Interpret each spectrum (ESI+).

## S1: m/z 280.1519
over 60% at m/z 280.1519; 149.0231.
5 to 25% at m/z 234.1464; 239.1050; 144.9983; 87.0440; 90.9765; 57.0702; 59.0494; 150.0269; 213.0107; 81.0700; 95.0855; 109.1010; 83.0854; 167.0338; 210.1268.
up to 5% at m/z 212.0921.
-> Losses from the precursor: CH2O2 to 234.1464. Small ions: 109.1010 C8H13+, 95.0855 C7H11+, 87.0440 C4H7O2+, 83.0854 C6H11+, 81.0700 C6H9+, 59.0494 C3H7O+, 57.0702 C4H9+. Retention time: 11.8 min.

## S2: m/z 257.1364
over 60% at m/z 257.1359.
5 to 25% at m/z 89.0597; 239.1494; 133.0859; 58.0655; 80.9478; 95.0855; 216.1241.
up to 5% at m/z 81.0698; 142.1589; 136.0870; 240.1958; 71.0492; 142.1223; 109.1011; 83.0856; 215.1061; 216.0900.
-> Small ions: 136.0870 C7H10N3+, 133.0859 C6H13O3+, 109.1011 C8H13+, 95.0855 C7H11+, 89.0597 C4H9O2+, 83.0856 C6H11+, 81.0698 C6H9+, 71.0492 C4H7O+, 58.0655 C3H8N+. Retention time: 12.0 min.

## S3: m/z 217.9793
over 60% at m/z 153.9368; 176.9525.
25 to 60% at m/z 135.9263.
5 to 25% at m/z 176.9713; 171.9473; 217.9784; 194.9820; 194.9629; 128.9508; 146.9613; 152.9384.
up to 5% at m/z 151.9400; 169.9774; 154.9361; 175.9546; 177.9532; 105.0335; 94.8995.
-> Reads as inorganic or metal-containing ion. Retention time: 12.2 min.

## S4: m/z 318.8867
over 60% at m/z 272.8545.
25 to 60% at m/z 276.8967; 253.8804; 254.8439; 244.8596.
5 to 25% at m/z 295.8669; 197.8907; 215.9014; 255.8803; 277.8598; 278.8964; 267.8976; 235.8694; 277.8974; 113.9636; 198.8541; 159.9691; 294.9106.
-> Reads as inorganic or metal-containing ion. Retention time: 12.5 min.

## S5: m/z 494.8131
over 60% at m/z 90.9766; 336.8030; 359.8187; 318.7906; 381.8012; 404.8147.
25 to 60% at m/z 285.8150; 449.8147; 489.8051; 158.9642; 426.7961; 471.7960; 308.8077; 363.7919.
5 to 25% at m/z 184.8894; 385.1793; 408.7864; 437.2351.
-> Reads as inorganic or metal-containing ion. Retention time: 12.0 min.

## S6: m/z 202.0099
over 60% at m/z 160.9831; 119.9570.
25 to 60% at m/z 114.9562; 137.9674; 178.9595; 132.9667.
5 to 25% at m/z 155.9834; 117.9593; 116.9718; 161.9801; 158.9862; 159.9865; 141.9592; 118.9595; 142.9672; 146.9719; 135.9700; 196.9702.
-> Reads as inorganic or metal-containing ion. Retention time: 12.1 min.

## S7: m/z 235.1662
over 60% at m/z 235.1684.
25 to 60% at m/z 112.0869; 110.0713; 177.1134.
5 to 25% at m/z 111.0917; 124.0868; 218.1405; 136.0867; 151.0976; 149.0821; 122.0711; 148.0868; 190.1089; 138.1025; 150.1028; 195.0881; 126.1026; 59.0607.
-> Candidate ion formulas, none certain: C11H19N6+, score 0.65. Under C11H19N6+: peaks explained: 218.1405 C11H16N5+, 190.1089 C9H12N5+, 151.0976 C7H11N4+, 150.1028 C8H12N3+, 149.0821 C7H9N4+, 148.0868 C8H10N3+, 138.1025 C7H12N3+, 136.0867 C7H10N3+, 126.1026 C6H12N3+, 124.0868 C6H10N3+, 122.0711 C6H8N3+, 112.0869 C5H10N3+, 111.0917 C6H11N2+, 110.0713 C5H8N3+, 59.0607 C2H7N2+. Losses from the precursor: NH3 to 218.1405, C2H7N to 190.1089. Retention time: 11.9 min.

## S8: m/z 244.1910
over 60% at m/z 226.1799 [C13H24NO2+ (loss of H2O)].
25 to 60% at m/z 202.1087.
5 to 25% at m/z 161.0820; 180.1746 [C12H22N+ (loss of CH2O2 + H2O)]; 163.1478 [C12H19+ (loss of CH7NO3)]; 220.1192; 107.9667; 181.1588 [C12H21O+ (loss of CH5NO2)]; 83.0854 [C6H11+ (loss of C7H15NO3)]; 81.0698 [C6H9+ (loss of C7H17NO3)]; 97.1012 [C7H13+ (loss of C6H13NO3)]; 107.0854 [C8H11+ (loss of C5H15NO3)]; 95.0854 [C7H11+ (loss of C6H15NO3)]; 179.0925; 227.1831; 221.1225; 198.1858 [C12H24NO+ (loss of CH2O2)]; 173.1323 [C13H17+ (loss of H9NO3)].
-> Ion C13H26NO3+, likely [M+H]+ of C13H25NO3; structure open. Retention time: 12.0 min.
Ranked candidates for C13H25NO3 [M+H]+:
  13-amino-13-oxotridecanoic acid, NC(=O)CCCCCCCCCCCC(=O)O (in silico) (13%)
  12-formamidododecanoic acid, O=CNCCCCCCCCCCCC(=O)O (3%)
  none of these (84%)

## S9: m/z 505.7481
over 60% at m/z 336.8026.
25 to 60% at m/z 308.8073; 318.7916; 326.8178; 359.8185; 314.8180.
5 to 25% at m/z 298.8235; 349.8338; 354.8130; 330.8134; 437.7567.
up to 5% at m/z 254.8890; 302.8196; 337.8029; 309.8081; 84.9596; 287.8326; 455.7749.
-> Reads as inorganic or metal-containing ion. Retention time: 12.5 min.

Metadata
Source given for the study: built environment
Acquired on: Q Exactive
Preparation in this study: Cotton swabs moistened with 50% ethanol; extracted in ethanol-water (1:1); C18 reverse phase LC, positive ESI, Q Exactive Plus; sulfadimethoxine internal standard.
Extract: 50% ethanol
Surface location: water_fountain
Setting: research building
Method: C18 positive ESI Q Exactive Plus
Material: plastic surface swab
Data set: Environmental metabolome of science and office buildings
